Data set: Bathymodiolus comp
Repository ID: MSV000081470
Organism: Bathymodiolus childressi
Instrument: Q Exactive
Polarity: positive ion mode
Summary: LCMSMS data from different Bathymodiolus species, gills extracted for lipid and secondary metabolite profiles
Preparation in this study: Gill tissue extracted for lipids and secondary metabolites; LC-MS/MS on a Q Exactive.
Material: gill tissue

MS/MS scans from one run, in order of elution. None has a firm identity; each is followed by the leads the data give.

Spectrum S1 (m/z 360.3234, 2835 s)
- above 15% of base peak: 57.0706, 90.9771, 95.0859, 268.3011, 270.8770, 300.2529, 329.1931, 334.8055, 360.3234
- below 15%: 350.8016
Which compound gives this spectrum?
The ion is C22H43NNaO+. Another ion of the same compound would help confirm this.

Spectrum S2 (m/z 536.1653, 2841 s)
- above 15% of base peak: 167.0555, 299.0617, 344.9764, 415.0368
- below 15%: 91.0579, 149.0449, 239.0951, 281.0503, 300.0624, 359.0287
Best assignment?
Reads as siloxane background ion.

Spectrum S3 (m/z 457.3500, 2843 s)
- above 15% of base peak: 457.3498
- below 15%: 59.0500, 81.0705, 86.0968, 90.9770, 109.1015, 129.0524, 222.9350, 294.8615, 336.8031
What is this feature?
Small ions: 109.1015 C8H13+, 86.0968 C5H12N+, 81.0705 C6H9+.

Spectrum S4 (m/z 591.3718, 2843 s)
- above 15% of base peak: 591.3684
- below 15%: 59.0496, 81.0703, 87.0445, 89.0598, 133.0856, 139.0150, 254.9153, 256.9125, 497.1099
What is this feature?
Small ions: 89.0598 C4H9O2+, 87.0445 C4H7O2+, 81.0703 C6H9+, 59.0496 C3H7O+.

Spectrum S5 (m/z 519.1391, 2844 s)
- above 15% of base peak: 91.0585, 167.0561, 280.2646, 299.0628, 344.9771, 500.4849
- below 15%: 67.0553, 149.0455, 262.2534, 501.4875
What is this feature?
Reads as metal adduct ion.

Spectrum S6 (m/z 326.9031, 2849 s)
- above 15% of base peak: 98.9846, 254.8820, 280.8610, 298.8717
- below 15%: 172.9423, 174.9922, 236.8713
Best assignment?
Reads as inorganic or metal-containing ion.

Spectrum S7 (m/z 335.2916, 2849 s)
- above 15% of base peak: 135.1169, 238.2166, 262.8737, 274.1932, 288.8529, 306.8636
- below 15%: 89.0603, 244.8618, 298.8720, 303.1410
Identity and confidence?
Small ions: 135.1169 C10H15+, 89.0603 C4H9O2+.

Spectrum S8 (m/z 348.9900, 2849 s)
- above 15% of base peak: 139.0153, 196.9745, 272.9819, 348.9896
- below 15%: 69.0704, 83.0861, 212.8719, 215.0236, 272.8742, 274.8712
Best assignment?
The ion is C9H18Cl3NaO4P+.

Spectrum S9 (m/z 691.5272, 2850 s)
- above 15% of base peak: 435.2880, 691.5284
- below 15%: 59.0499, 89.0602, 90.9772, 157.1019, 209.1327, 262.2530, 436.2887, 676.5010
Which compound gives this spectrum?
Best ion formula, uncertain: C43H72NaO5+.
Fragment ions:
59.0499: C3H7O+
157.1019: C12H13+
209.1327: C16H17+
435.2880: C27H40NaO3+
691.5284: C43H72NaO5+ precursor

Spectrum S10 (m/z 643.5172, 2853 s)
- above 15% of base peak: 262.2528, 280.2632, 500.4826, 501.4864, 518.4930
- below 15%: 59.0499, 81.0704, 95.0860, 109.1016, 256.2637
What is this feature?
The ion is C36H72N2O5P+.

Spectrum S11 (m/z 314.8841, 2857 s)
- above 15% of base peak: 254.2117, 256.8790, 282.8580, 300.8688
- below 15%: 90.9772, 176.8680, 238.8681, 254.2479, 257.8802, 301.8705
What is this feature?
Reads as inorganic or metal-containing ion.

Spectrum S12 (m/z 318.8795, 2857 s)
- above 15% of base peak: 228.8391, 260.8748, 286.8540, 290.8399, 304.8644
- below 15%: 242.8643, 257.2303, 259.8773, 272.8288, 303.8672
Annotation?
Reads as inorganic or metal-containing ion.

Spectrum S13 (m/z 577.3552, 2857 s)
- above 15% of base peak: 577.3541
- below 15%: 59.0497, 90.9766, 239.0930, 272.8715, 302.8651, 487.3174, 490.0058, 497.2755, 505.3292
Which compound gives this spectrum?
Small ions: 59.0497 C3H7O+.

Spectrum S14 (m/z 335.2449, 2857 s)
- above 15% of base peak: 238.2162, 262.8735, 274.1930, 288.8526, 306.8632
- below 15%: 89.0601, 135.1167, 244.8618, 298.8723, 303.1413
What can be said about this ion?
Small ions: 89.0601 C4H9O2+.

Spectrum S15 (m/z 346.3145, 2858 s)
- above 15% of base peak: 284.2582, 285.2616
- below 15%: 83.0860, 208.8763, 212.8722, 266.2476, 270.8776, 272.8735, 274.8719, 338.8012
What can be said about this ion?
Small ions: 83.0860 C6H11+.

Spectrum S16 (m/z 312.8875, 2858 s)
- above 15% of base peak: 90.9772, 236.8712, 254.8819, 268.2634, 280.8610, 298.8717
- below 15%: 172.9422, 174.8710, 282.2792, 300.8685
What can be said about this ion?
Reads as inorganic or metal-containing ion.

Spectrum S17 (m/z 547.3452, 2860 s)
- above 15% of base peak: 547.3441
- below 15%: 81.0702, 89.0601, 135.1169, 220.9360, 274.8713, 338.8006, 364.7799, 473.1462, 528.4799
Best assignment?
Best ion formula, uncertain: C26H52NaO10+. Another ion of the same compound would help confirm this.

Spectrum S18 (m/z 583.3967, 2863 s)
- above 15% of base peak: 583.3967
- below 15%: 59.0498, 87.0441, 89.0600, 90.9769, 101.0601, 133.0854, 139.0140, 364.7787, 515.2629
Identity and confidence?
Small ions: 139.0140 C5H3N2O3+, 101.0601 C5H9O2+, 89.0600 C4H9O2+, 87.0441 C4H7O2+, 59.0498 C3H7O+. Tentative formulas, best first: C32H51N6O4+ 0.09.

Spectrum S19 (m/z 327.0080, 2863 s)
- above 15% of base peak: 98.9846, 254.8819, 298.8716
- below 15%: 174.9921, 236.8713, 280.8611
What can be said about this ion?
Best ion formula, uncertain: C9H19Cl3O4P+. Likely class: Organic phosphoric acids and derivatives.
Structure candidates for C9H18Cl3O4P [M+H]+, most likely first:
Tris(1-chloro-2-propyl)phosphate, CC(CCl)OP(=O)(OC(C)CCl)OC(C)CCl (0.22)
something else (0.78)

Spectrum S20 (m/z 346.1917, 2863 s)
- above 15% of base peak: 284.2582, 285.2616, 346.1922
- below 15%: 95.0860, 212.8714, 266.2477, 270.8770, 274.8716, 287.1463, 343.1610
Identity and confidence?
Small ions: 95.0860 C7H11+.

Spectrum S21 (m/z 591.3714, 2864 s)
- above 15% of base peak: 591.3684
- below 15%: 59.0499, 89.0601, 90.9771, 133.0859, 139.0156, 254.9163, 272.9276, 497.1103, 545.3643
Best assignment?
Small ions: 89.0601 C4H9O2+, 59.0499 C3H7O+.

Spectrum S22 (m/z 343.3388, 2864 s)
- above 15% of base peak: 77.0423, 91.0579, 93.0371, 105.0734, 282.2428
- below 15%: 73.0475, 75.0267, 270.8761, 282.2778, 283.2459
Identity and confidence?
Unassigned.

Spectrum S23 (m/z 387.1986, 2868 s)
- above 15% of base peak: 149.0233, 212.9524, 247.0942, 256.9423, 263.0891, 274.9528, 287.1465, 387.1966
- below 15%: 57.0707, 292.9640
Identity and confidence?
Not annotated.

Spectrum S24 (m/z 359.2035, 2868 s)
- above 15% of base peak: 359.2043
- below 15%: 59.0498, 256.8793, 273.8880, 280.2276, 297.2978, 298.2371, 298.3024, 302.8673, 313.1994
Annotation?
Mass differences fit CH2O2 to 313.1994. Small ions: 59.0498 C3H7O+.

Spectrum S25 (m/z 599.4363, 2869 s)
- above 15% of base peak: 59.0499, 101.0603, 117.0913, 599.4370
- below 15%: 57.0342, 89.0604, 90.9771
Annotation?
Tentatively CC(O)COC(C)COC(C)COC(C)COC(C)COCC(C)OCC(C)OCC(C)OCC(C)OCC(C)O or a related isomer (C30H62O11, [M+H]+). Likely class: Organooxygen compounds.
Structure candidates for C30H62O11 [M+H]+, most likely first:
PPG (10), CC(O)COC(C)COC(C)COC(C)COC(C)COC(C)COC(C)COC(C)COC(C)COC(C)CO (0.30)
CC(O)COC(C)COC(C)COC(C)COC(C)COCC(C)OCC(C)OCC(C)OCC(C)OCC(C)O (0.13)
something else (0.57)
Fragment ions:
57.0342: C3H5O+
59.0499: C3H7O+
89.0604: C4H9O2+
101.0603: C5H9O2+
117.0913: C6H13O2+
599.4370: C30H63O11+ precursor

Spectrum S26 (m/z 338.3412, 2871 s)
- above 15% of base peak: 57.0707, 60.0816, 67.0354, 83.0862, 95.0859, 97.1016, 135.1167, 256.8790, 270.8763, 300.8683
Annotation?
The ion is C22H44NO+.
Fragment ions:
57.0707: C4H9+
60.0816: C3H10N+
83.0862: C6H11+
95.0859: C7H11+
97.1016: C7H13+
135.1167: C10H15+

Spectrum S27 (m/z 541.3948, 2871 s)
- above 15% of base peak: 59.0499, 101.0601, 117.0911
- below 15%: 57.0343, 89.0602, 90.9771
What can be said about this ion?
[M+H]+ of C27H56O10; best candidate, uncertain: PPG (9), CC(O)COC(C)COC(C)COC(C)COC(C)COC(C)COC(C)COC(C)COC(C)CO.
Structure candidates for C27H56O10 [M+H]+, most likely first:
PPG (9), CC(O)COC(C)COC(C)COC(C)COC(C)COC(C)COC(C)COC(C)COC(C)CO (0.63)
something else (0.37)
Fragment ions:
57.0343: C3H5O+
59.0499: C3H7O+
89.0602: C4H9O2+
101.0601: C5H9O2+
117.0911: C6H13O2+

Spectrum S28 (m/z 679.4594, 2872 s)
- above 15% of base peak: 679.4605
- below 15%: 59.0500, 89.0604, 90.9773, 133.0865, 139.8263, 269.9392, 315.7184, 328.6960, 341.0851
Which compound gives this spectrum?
The ion is C33H68NaO12+. Another ion of the same compound would help confirm this.

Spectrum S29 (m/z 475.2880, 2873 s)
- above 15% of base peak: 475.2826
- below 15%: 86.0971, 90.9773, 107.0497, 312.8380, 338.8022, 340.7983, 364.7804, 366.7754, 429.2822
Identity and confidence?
Small ions: 107.0497 C7H7O+, 86.0971 C5H12N+.

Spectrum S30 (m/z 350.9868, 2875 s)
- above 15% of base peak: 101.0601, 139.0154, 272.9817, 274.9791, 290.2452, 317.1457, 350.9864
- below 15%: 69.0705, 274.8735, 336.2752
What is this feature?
Small ions: 101.0601 C5H9O2+, 69.0705 C5H9+.
